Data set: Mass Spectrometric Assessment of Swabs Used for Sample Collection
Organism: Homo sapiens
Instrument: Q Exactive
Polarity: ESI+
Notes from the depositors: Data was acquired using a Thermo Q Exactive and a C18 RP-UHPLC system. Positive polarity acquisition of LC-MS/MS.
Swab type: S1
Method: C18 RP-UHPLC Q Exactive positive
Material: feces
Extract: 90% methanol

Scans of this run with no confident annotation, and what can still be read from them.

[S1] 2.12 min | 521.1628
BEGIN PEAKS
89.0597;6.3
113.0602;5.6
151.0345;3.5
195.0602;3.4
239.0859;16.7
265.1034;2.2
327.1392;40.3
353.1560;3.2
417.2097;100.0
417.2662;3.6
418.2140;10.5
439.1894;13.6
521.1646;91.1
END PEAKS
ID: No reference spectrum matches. No confident formula. Fragments with one fitting formula: 113.0602 C6H9O2+, 89.0597 C4H9O2+.

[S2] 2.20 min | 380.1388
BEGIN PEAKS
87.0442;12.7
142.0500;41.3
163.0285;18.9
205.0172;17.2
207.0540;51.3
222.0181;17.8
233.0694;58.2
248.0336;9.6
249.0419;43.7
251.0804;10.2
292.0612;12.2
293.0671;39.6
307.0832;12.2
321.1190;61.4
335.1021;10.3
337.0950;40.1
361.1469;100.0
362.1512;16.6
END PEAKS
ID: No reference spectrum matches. No confident formula. Fragments with one fitting formula: 142.0500 C6H8NO3+, 87.0442 C4H7O2+.

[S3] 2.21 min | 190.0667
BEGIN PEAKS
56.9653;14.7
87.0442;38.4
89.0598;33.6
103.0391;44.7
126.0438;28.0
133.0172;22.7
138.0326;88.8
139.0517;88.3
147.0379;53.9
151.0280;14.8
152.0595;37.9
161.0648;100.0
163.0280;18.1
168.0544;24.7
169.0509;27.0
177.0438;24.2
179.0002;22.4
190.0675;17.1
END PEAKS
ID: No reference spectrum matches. No confident formula. Fragments with one fitting formula: 89.0598 C4H9O2+.

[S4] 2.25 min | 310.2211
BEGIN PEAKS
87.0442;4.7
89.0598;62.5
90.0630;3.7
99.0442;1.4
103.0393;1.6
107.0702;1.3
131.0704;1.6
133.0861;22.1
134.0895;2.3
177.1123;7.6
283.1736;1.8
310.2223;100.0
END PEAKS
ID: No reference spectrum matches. Ranked ion formulas (unconfirmed): C14H32NO6+ (83% of fragment height). Fragments with one fitting formula: 89.0598 C4H9O2+, 87.0442 C4H7O2+.

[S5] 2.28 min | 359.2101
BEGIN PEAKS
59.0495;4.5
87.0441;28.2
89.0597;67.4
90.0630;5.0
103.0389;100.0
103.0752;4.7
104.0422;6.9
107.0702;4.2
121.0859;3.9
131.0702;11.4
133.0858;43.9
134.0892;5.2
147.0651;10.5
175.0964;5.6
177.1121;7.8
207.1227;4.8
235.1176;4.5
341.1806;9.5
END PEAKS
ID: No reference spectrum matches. No confident formula. Fragments with one fitting formula: 131.0702 C6H11O3+, 103.0389 C4H7O3+, 89.0597 C4H9O2+, 87.0441 C4H7O2+.

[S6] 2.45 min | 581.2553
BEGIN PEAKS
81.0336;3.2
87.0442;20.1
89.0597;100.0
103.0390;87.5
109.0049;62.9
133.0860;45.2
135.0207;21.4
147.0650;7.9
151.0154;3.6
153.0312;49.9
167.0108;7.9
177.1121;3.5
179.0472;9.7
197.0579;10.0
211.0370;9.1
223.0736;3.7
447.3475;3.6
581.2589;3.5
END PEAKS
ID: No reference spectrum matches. Ranked ion formulas (unconfirmed): C27H42NaO12+ (98% of fragment height). Fragments with one fitting formula: 103.0390 C4H7O3+, 89.0597 C4H9O2+, 87.0442 C4H7O2+.

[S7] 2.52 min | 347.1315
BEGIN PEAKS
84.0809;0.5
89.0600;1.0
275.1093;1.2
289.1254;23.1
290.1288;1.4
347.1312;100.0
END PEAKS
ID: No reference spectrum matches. Ranked ion formulas (unconfirmed): C13H24NaO9+ (78% of fragment height).

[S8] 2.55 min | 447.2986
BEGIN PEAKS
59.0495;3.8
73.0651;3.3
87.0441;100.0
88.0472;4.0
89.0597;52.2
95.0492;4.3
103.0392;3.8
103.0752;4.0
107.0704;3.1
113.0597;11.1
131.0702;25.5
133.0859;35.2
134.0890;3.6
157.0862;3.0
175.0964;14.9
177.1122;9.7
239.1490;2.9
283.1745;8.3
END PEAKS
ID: C19H44NO10+; most likely C19H40O10 as [M+NH4]+. No structure assigned. Class: Organooxygen compounds. What was isolated is the M+1 isotope of that ion.

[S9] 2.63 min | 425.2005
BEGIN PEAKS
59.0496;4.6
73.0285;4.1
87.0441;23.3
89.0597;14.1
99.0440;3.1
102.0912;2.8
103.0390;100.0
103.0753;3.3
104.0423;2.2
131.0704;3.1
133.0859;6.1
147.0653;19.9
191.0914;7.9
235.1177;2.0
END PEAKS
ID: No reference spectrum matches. Ranked ion formulas (unconfirmed): C18H33O11+ (94% of fragment height). Top candidate: [M+H]+ of C18H32O11. Fragments with one fitting formula: 147.0653 C6H11O4+, 103.0390 C4H7O3+, 89.0597 C4H9O2+, 87.0441 C4H7O2+.

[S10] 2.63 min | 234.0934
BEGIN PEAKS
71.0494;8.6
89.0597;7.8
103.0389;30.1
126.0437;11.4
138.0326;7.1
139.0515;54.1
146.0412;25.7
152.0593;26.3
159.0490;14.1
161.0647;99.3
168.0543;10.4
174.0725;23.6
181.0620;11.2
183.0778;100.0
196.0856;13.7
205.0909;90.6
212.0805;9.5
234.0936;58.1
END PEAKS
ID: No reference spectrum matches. No confident formula. Mass differences fit C2H4O2 to 174.0725. Fragments with one fitting formula: 89.0597 C4H9O2+, 71.0494 C4H7O+.

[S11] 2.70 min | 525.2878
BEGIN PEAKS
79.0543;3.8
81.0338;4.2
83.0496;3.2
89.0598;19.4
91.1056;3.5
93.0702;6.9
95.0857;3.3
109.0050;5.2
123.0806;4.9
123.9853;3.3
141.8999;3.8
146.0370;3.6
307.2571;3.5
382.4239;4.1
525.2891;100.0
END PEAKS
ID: [M+Na]+ of C22H46O12, probably undecaethylene glycol, OCCOCCOCCOCCOCCOCCOCCOCCOCCOCCOCCO. This scan alone may not settle the call.
Ranked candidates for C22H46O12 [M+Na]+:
- 77% undecaethylene glycol, OCCOCCOCCOCCOCCOCCOCCOCCOCCOCCOCCO
- 23% something else

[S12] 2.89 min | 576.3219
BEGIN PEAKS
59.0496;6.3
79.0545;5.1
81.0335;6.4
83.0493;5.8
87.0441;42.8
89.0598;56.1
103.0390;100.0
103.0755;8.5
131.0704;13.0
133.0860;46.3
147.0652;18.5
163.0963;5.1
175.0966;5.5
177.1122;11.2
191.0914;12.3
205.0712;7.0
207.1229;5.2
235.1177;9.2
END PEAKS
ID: Fragment formulas: 103.0390 C4H7O3+, 89.0598 C4H9O2+. C24H50NO14+; most likely C24H46O14 as [M+NH4]+. No structure assigned. Class: Carboxylic acids and derivatives.
Ranked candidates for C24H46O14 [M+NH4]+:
- 27% COC(=O)CCOCCOCCOCCOCCOCCOCCOCCOCCOCCOCC(=O)O
- 14% O=CCOCCOCCOCCOCCOCCOCCOCCOCCOCCOCCOCC(=O)O
- 14% CC(=O)OCCOCCOCCOCCOCCOCCOCCOCCOCCOCCOCC(=O)O
- 4% COC(=O)COCCOCCOCCOCCOCCOCCOCCOCCOCCOCC(=O)OC
- 41% something else

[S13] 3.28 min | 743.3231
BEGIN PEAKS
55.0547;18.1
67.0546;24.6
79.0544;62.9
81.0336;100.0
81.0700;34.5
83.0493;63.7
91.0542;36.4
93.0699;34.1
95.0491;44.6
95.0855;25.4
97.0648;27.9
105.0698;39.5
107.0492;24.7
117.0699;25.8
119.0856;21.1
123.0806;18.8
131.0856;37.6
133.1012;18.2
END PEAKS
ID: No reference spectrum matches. Ranked ion formulas (unconfirmed): C34H51N2O16+ (100% of fragment height). Fragments with one fitting formula: 105.0698 C8H9+, 95.0491 C6H7O+, 83.0493 C5H7O+, 81.0336 C5H5O+, 79.0544 C6H7+.

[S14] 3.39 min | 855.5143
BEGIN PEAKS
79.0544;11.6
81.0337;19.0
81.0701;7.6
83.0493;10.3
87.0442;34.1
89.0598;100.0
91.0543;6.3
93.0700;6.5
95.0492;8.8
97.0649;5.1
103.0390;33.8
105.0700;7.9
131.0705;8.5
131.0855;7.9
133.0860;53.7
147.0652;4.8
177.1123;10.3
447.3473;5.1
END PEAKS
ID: Ion formula probably C38H79O20+. This ion alone may not settle the call.

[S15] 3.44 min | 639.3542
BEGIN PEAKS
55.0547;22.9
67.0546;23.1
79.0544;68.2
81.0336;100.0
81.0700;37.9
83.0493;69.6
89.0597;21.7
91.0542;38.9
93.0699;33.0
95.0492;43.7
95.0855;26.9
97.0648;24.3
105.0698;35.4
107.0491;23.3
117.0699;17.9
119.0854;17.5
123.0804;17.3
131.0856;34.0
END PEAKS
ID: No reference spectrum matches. Ranked ion formulas (unconfirmed): C37H51O9+ (100% of fragment height). Fragments with one fitting formula: 95.0492 C6H7O+, 91.0542 C7H7+, 83.0493 C5H7O+, 81.0336 C5H5O+, 79.0544 C6H7+.

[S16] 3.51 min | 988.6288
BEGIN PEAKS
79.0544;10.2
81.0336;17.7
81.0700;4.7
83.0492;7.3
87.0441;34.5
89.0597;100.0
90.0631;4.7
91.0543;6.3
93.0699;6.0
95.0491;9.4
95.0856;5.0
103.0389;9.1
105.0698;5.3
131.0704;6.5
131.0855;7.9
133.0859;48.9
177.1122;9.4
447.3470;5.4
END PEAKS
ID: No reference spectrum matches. No confident formula. Fragments with one fitting formula: 95.0491 C6H7O+, 89.0597 C4H9O2+, 87.0441 C4H7O2+, 81.0336 C5H5O+, 79.0544 C6H7+.

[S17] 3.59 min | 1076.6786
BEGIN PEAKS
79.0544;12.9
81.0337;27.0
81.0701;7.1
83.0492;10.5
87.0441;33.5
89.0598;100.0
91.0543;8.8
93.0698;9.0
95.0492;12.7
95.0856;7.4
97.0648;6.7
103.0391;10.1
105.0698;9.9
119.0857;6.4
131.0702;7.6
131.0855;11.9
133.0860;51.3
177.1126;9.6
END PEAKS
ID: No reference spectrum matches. No confident formula. Fragments with one fitting formula: 95.0492 C6H7O+, 89.0598 C4H9O2+, 87.0441 C4H7O2+, 81.0337 C5H5O+, 79.0544 C6H7+.

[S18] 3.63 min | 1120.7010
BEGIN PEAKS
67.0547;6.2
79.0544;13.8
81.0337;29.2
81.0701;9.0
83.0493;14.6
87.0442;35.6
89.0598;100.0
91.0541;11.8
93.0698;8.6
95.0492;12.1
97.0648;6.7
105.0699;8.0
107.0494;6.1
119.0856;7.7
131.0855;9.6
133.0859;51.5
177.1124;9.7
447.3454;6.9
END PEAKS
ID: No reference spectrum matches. No confident formula. Fragments with one fitting formula: 89.0598 C4H9O2+, 87.0442 C4H7O2+, 83.0493 C5H7O+, 81.0337 C5H5O+, 79.0544 C6H7+.

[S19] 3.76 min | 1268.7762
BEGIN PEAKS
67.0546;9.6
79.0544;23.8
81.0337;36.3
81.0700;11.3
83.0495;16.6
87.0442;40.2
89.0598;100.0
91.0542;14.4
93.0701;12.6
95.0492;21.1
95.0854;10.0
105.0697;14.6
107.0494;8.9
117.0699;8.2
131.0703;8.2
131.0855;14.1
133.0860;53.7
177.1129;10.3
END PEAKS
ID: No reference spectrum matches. No confident formula. Fragments with one fitting formula: 95.0492 C6H7O+, 89.0598 C4H9O2+, 87.0442 C4H7O2+, 81.0337 C5H5O+, 79.0544 C6H7+.

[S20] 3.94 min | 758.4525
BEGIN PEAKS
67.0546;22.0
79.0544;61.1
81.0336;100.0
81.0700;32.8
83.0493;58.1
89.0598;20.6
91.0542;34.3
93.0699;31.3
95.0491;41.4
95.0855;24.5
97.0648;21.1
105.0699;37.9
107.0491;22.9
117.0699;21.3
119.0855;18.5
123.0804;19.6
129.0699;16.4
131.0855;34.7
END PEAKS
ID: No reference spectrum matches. Ranked ion formulas (unconfirmed): C35H68NO16+ (100% of fragment height). Top candidate: [M+NH4]+ of C35H64O16. Fragments with one fitting formula: 105.0699 C8H9+, 95.0491 C6H7O+, 83.0493 C5H7O+, 81.0336 C5H5O+, 79.0544 C6H7+.

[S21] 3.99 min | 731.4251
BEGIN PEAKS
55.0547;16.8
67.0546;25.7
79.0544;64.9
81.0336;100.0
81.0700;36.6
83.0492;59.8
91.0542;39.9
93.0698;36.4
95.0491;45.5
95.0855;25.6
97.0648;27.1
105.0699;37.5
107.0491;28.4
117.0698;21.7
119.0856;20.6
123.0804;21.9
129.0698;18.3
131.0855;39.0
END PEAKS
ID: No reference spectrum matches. Ranked ion formulas (unconfirmed): C43H59N2O8+ (100% of fragment height). Fragments with one fitting formula: 95.0491 C6H7O+, 91.0542 C7H7+, 83.0492 C5H7O+, 81.0336 C5H5O+, 79.0544 C6H7+.

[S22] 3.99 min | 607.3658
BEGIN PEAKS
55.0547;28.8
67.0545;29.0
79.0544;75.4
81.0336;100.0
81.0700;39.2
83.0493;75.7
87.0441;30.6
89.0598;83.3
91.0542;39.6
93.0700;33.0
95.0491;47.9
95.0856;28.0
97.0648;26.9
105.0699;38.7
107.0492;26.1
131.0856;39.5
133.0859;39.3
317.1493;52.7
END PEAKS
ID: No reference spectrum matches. Ranked ion formulas (unconfirmed): C30H55O12+ (94% of fragment height). Fragments with one fitting formula: 95.0491 C6H7O+, 89.0598 C4H9O2+, 83.0493 C5H7O+, 81.0336 C5H5O+, 79.0544 C6H7+.

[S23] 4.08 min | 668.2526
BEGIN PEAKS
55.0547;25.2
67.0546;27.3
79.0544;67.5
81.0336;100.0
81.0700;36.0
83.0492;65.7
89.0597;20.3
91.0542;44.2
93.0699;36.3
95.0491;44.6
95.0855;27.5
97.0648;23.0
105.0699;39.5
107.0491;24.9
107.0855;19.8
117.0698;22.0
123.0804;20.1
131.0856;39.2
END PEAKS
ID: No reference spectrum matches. Ranked ion formulas (unconfirmed): C31H42NO15+ (100% of fragment height). Fragments with one fitting formula: 95.0491 C6H7O+, 91.0542 C7H7+, 83.0492 C5H7O+, 81.0336 C5H5O+, 79.0544 C6H7+.

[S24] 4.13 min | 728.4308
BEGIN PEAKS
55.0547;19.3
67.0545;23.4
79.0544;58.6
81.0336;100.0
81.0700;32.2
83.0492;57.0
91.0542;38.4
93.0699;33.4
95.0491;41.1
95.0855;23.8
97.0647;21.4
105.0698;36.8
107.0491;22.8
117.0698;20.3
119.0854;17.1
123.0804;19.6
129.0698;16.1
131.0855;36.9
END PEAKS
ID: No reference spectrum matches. Ranked ion formulas (unconfirmed): C36H62N3O12+ (100% of fragment height); C34H67NO13P+ (100% of fragment height). Fragments with one fitting formula: 95.0491 C6H7O+, 91.0542 C7H7+, 83.0492 C5H7O+, 81.0336 C5H5O+, 79.0544 C6H7+.

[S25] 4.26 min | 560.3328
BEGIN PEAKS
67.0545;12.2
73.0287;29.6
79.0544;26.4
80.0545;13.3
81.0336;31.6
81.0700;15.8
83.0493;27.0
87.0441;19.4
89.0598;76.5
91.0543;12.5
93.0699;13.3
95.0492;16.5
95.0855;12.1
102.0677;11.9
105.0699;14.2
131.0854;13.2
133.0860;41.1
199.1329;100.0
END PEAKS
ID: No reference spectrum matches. Ranked ion formulas (unconfirmed): C30H46N3O7+ (96% of fragment height); C28H51NO8P+ (96% of fragment height). Fragments with one fitting formula: 89.0598 C4H9O2+, 83.0493 C5H7O+, 81.0336 C5H5O+, 79.0544 C6H7+, 73.0287 C3H5O2+.
